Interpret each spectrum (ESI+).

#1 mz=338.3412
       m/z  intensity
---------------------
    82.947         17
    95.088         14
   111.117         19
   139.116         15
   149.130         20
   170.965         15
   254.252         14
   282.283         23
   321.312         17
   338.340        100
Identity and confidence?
Ion formula probably C22H44NO+. Eluted at 520 s.

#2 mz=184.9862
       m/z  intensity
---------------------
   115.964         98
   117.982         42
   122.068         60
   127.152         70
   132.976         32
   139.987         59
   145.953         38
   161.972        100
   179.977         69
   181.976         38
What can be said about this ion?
Reads as inorganic or metal-containing ion. A better scan would help confirm this. (p = 0.74). Eluted at 525 s.

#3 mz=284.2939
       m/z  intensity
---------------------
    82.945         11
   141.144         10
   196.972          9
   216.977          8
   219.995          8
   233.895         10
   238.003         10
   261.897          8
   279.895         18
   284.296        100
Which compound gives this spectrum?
Ion formula probably C18H38NO+. A better scan would help confirm this. Eluted at 523 s.

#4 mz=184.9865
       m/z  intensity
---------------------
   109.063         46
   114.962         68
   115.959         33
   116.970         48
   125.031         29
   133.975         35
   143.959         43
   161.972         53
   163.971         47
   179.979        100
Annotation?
Reads as inorganic or metal-containing ion. A better scan would help confirm this. (p = 0.75). Eluted at 514 s.

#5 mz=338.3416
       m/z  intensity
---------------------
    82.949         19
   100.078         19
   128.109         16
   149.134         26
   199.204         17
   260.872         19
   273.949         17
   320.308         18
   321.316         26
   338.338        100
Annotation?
Ion formula probably C22H44NO+. Eluted at 523 s.

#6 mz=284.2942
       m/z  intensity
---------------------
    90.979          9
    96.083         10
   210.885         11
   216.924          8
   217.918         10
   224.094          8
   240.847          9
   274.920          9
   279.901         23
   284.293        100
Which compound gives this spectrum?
Ion formula C18H38NO+; adduct and structure open. A better scan would help confirm this. Eluted at 527 s.

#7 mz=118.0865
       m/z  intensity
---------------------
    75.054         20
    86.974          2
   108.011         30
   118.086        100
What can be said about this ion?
Ion formula probably C5H12NO2+. Eluted at 505 s.

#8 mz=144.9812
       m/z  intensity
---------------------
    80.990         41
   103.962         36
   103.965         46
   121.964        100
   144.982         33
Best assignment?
Likely iron adduct ion: FeC3H7NO2+. A better scan would help confirm this. (p = 0.91). Eluted at 522 s.

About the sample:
Instrument: maXis
Sample metadata: run type: blank; method: C18 positive ESI, maXis Q-TOF
Dataset: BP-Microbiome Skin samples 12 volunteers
